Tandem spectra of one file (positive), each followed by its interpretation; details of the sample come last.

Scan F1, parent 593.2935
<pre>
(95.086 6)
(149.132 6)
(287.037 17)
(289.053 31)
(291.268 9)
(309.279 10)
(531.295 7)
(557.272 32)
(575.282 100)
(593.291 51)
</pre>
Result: Low-mass fragments fit 149.132 C11H17+, 95.086 C7H11+. tR 6.1 min.

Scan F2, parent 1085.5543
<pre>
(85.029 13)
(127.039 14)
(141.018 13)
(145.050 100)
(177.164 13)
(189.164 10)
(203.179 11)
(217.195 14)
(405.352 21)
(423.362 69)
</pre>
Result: [M+H]+ of C54H84O22; a weak lead is CC1=C(O)C(=O)CC(OC2CC(C)(C)CC3C4=CCC5C6(C)CCC(OC7OC(C(=O)O)C(O)C(O)C7OC7OC(CO)C(O)C(O)C7OC7OC(CO)C(O)C(O)C7O)C(C)(CO)C6CCC5(C)C4(C)CCC23C)O1 or something close to it. tR 6.1 min.
Peak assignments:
- 85.029 C4H5O2+
- 127.039 C6H7O3+
- 141.018 C6H5O4+
- 145.050 C6H9O4+
- 177.164 C13H21+
- 203.179 C15H23+
- 217.195 C16H25+
- 405.352 C30H45+
- 423.362 C30H47O+

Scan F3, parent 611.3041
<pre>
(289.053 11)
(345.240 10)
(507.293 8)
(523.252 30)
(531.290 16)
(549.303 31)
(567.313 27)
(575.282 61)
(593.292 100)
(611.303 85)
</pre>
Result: Ion C29H48NaO12+, likely [M+Na]+ of C29H48O12; structure open. tR 6.1 min.

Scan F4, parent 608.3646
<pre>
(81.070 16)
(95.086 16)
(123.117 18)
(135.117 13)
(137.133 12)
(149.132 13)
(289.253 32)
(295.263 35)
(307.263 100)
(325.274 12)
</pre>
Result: Tentative composition C29H54NO12+. tR 6.1 min.
Peak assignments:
- 81.070 C6H9+
- 95.086 C7H11+
- 123.117 C9H15+
- 135.117 C10H15+
- 137.133 C10H17+
- 149.132 C11H17+
- 289.253 C20H33O+
- 295.263 C19H35O2+
- 307.263 C20H35O2+
- 325.274 C20H37O3+

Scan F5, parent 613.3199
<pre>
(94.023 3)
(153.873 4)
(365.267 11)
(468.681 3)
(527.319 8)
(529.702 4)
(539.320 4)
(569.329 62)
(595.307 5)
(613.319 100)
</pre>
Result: Tentative composition C29H50NaO12+. This scan alone may not settle the call. tR 6.2 min.

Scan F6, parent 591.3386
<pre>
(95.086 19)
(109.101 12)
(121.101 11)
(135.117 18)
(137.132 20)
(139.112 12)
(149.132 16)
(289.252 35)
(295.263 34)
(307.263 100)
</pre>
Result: Tentative composition C26H53N2NaO9P+. This ion alone may not settle the call. tR 6.2 min.
Peak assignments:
- 95.086 C7H11+
- 109.101 C8H13+
- 121.101 C9H13+
- 135.117 C10H15+
- 137.132 C10H17+
- 139.112 C9H15O+
- 149.132 C11H17+
- 289.252 C18H34NaO+

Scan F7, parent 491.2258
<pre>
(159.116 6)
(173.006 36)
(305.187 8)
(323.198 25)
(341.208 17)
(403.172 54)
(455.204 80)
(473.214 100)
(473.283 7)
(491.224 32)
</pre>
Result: Ion C24H36NaO9+, likely [M+Na]+ of C24H36O9; structure open. tR 6.3 min.
Peak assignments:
- 173.006 C4H6NaO6+
- 473.214 C24H34NaO8+ loss of H2O
- 491.224 C24H36NaO9+ precursor

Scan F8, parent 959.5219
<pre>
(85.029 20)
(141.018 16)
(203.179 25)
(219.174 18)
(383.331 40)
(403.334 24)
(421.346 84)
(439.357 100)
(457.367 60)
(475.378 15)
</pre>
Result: The ion is C48H79O19+. tR 6.3 min.

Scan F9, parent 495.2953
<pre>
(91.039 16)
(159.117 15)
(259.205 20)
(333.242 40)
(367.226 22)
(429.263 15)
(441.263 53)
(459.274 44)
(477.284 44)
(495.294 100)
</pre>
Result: Tentative composition C27H43O8+. tR 6.3 min.
Peak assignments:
- 91.039 C3H7O3+
- 259.205 C18H27O+
- 333.242 C21H33O3+
- 441.263 C27H37O5+ loss of 3 H2O
- 459.274 C27H39O6+ loss of 2 H2O
- 477.284 C27H41O7+ loss of H2O
- 495.294 C27H43O8+ precursor

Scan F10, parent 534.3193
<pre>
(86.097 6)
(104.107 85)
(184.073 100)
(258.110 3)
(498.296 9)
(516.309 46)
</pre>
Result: Likely the lipid PC 18:2 (C26H48NO8P, [M+H]+). tR 6.5 min.
Peak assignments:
- 86.097 C5H12N+
- 104.107 C5H14NO+
- 184.073 C5H15NO4P+
- 516.309 C26H47NO7P+ loss of H2O

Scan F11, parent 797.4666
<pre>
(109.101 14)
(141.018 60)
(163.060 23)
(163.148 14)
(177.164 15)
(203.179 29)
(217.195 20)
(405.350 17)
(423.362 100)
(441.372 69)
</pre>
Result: The ion is C42H69O14+. Class: Prenol lipids. tR 6.6 min.
Peak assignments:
- 109.101 C8H13+
- 141.018 C6H5O4+
- 163.060 C6H11O5+
- 163.148 C12H19+
- 177.164 C13H21+
- 203.179 C15H23+
- 441.372 C30H49O2+

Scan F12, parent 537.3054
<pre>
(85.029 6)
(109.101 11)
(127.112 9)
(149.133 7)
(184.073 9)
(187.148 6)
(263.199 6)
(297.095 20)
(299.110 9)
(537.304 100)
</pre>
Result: Low-mass fragments fit 149.133 C11H17+, 109.101 C8H13+, 85.029 C4H5O2+. Tentative formulas, best first: C27H46NaO9+ (83% of fragment height). tR 6.8 min.

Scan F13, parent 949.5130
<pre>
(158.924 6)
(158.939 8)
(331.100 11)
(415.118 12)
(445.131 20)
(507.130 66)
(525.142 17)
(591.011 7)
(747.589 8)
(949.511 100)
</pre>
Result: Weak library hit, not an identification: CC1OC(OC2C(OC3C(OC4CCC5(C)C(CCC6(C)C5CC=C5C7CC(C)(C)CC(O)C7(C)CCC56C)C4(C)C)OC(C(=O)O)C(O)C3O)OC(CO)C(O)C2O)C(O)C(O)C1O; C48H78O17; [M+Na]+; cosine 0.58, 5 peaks. tR 6.9 min.

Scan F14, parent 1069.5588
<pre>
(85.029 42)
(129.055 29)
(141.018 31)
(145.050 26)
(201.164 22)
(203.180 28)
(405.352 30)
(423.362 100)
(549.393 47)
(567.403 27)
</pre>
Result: The ion is C54H85O21+. tR 7.1 min.
Peak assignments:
- 85.029 C4H5O2+
- 129.055 C6H9O3+
- 141.018 C6H5O4+
- 145.050 C6H9O4+
- 201.164 C15H21+
- 203.180 C15H23+
- 405.352 C30H45+

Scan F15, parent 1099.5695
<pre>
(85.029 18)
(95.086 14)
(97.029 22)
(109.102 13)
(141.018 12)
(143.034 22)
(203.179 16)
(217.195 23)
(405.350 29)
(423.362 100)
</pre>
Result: Tentative composition C55H87O22+. tR 7.2 min.
Peak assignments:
- 85.029 C4H5O2+
- 95.086 C7H11+
- 97.029 C5H5O2+
- 109.102 C8H13+
- 141.018 C6H5O4+
- 143.034 C6H7O4+
- 203.179 C15H23+
- 423.362 C30H47O+

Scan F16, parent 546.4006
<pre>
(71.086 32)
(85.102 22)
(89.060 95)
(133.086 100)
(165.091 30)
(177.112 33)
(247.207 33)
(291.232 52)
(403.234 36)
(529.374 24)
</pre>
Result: [M+NH4]+ of C29H52O8; a weak lead is CCCCCCCCCc1ccc(OCCOCCOCCOCCOCCOCCOCCO)cc1 or something close to it. Class: Benzene and substituted derivatives. tR 7.3 min.
Peak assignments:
- 71.086 C5H11+
- 85.102 C6H13+
- 165.091 C10H13O2+
- 247.207 C17H27O+
- 403.234 C20H35O8+
- 529.374 C29H53O8+ loss of NH3
Structure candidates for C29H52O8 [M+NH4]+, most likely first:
- CCCCCCCCCc1ccc(OCCOCCOCCOCCOCCOCCOCCO)cc1 (22%)
- CCCCCCC(C)(C)c1ccc(OCCOCCOCCOCCOCCOCCOCCO)cc1 (18%)
- other (60%)

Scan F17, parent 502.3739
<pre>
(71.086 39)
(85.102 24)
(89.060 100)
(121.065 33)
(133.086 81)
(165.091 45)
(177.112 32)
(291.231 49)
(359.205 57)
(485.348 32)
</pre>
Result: [M+NH4]+ of C27H48O7; a weak lead is CCCCCCCCCc1ccc(OCCOCCOCCOCCOCCOCCO)cc1 or something close to it. tR 7.4 min.
Peak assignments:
- 71.086 C5H11+
- 85.102 C6H13+
- 121.065 C8H9O+
- 165.091 C10H13O2+
- 485.348 C27H49O7+ loss of NH3
Structure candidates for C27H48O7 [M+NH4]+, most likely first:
- CCCCCCC(C)(C)c1ccc(OCCOCCOCCOCCOCCOCCO)cc1 (21%)
- CCCCCCCCCc1ccc(OCCOCCOCCOCCOCCOCCO)cc1 (14%)
- other (65%)

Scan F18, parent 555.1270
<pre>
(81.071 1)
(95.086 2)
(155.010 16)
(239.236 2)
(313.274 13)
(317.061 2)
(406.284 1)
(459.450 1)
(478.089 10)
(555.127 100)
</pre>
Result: Low-mass fragments fit 95.086 C7H11+, 81.071 C6H9+. tR 7.5 min.

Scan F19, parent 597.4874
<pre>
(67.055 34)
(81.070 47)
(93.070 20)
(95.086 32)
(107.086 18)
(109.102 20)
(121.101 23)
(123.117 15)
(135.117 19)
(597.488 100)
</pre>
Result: Tentative composition C39H65O4+. tR 7.5 min.
Peak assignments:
- 67.055 C5H7+
- 81.070 C6H9+
- 93.070 C7H9+
- 95.086 C7H11+
- 107.086 C8H11+
- 109.102 C8H13+
- 121.101 C9H13+
- 123.117 C9H15+
- 135.117 C10H15+
- 597.488 C39H65O4+ precursor

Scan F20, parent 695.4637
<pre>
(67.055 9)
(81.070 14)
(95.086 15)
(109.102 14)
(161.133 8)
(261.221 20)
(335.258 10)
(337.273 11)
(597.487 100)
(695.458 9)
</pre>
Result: The ion is C39H68O8P+. tR 7.5 min.

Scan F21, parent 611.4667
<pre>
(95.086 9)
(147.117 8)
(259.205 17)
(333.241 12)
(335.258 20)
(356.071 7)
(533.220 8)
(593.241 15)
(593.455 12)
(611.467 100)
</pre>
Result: Ion C39H63O5+, likely [M+H]+ of C39H62O5; structure open. This scan alone may not settle the call. tR 7.7 min.
Peak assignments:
- 95.086 C7H11+
- 147.117 C11H15+
- 335.258 C21H35O3+
- 611.467 C39H63O5+ precursor

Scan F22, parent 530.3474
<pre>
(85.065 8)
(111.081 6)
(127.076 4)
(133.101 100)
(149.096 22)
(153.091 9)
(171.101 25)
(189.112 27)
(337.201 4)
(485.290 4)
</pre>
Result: Ion C31H48NO6+, likely [M+NH4]+ of C31H44O6; structure open. Class: Benzene and substituted derivatives. tR 7.7 min.
Peak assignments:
- 85.065 C5H9O+
- 111.081 C7H11O+
- 133.101 C10H13+
- 149.096 C10H13O+
- 153.091 C9H13O2+
- 171.101 C9H15O3+
- 189.112 C9H17O4+

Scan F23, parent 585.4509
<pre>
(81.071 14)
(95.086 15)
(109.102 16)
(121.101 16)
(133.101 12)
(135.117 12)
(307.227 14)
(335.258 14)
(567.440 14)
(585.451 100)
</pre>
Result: Tentative composition C37H61O5+. tR 7.8 min.
Peak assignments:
- 81.071 C6H9+
- 95.086 C7H11+
- 109.102 C8H13+
- 121.101 C9H13+
- 133.101 C10H13+
- 135.117 C10H15+
- 307.227 C19H31O3+
- 567.440 C37H59O4+ loss of H2O
- 585.451 C37H61O5+ precursor

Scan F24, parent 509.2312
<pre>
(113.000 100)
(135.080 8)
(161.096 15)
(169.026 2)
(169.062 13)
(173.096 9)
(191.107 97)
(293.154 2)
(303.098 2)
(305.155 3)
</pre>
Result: Tentative composition C26H38O8P+. tR 7.8 min.
Peak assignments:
- 113.000 CH6O4P+
- 135.080 C9H11O+
- 161.096 C11H13O+
- 169.062 C5H14O4P+
- 173.096 C12H13O+
- 191.107 C12H15O2+

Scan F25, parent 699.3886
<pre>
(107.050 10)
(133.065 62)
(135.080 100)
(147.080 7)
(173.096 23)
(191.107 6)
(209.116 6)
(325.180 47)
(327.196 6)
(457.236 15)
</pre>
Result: [M+H]+ of C43H54O8; a weak lead is CCCCOCC(O)COc1ccc(C(C)(C)c2ccc(OCC(O)COc3ccc(C(C)(C)c4ccc(OCC5CO5)cc4)cc3)cc2)cc1 or something close to it. Class: Benzene and substituted derivatives. tR 7.8 min.
Peak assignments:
- 107.050 C7H7O+
- 133.065 C9H9O+
- 135.080 C9H11O+
- 147.080 C10H11O+
- 173.096 C12H13O+
- 191.107 C12H15O2+
- 325.180 C21H25O3+
- 327.196 C21H27O3+
Structure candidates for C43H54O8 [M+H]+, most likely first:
- CCCCOCC(O)COc1ccc(C(C)(C)c2ccc(OCC(O)COc3ccc(C(C)(C)c4ccc(OCC5CO5)cc4)cc3)cc2)cc1 (40%)
- CC(C)COCC(O)COc1ccc(C(C)(C)c2ccc(OCC(O)COc3ccc(C(C)(C)c4ccc(OCC5CO5)cc4)cc3)cc2)cc1 (12%)
- other (48%)

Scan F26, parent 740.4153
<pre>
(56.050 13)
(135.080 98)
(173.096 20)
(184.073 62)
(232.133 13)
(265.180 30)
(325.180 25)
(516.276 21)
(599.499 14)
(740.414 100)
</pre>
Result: Low-mass fragments fit 56.050 C3H6N+. tR 7.8 min.

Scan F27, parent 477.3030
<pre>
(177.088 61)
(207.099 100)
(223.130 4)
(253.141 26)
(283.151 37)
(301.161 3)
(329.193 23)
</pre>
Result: No confident match or formula. tR 7.8 min.

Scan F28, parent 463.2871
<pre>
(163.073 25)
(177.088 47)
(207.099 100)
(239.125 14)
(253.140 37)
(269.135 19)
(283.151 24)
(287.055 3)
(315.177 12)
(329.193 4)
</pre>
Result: Tentative composition C19H39N6O7+. tR 7.8 min.
Peak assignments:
- 253.140 C9H21N2O6+
- 269.135 C9H21N2O7+
- 283.151 C10H23N2O7+
- 329.193 C13H25N6O4+

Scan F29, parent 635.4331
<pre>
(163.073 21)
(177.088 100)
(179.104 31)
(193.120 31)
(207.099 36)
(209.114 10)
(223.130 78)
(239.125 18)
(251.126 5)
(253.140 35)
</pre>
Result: Tentative composition C40H59O6+. This scan alone may not settle the call. Much of the strong signal is not assigned to this ion. tR 7.8 min.

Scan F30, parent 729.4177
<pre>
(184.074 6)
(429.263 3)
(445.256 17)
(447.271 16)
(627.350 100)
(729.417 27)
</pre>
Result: Tentative formulas, best first: C36H61N2O13+ (100% of fragment height). tR 7.9 min.

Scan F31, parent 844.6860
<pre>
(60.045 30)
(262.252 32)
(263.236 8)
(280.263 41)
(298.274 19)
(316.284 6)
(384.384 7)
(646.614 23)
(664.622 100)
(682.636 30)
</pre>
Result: The ion is C48H94NO10+. This scan alone may not settle the call. tR 7.9 min.

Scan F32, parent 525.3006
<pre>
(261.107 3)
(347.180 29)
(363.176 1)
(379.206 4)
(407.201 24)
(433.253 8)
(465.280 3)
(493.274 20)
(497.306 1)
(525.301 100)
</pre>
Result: Neutral losses: C2H4O2 to 465.280. Tentative formulas, best first: C35H41O4+ (93% of fragment height); C27H45N2O6S+ (100% of fragment height). If C35H41O4+: assigned ions: 493.274 C34H37O3+, 465.280 C33H37O2+, 433.253 C32H33O+, 407.201 C29H27O2+, 379.206 C28H27O+, 347.180 C27H23+. tR 7.9 min.

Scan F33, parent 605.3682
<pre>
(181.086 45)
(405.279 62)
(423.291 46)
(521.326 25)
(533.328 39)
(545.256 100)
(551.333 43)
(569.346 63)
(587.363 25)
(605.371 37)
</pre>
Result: Tentative composition C34H53O9+. tR 8.0 min.
Peak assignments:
- 181.086 C10H13O3+
- 423.291 C28H39O3+
- 521.326 C33H45O5+ loss of CH8O4
- 533.328 C34H45O5+ loss of H8O4
- 587.363 C34H51O8+ loss of H2O
- 605.371 C34H53O9+ precursor

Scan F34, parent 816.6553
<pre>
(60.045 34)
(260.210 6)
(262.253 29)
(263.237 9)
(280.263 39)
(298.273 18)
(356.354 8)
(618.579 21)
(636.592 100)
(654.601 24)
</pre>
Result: A weak lead: HexCer 40:1;O4, C46H89NO10, [M+H]+. tR 8.0 min.
Peak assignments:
- 60.045 C2H6NO+
- 263.237 C18H31O+
- 280.263 C18H34NO+
- 356.354 C22H46NO2+
- 618.579 C44H74O+•
- 636.592 C40H78NO4+

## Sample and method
Study organism: Viridiplantae
Instrument: Orbitrap Fusion
Study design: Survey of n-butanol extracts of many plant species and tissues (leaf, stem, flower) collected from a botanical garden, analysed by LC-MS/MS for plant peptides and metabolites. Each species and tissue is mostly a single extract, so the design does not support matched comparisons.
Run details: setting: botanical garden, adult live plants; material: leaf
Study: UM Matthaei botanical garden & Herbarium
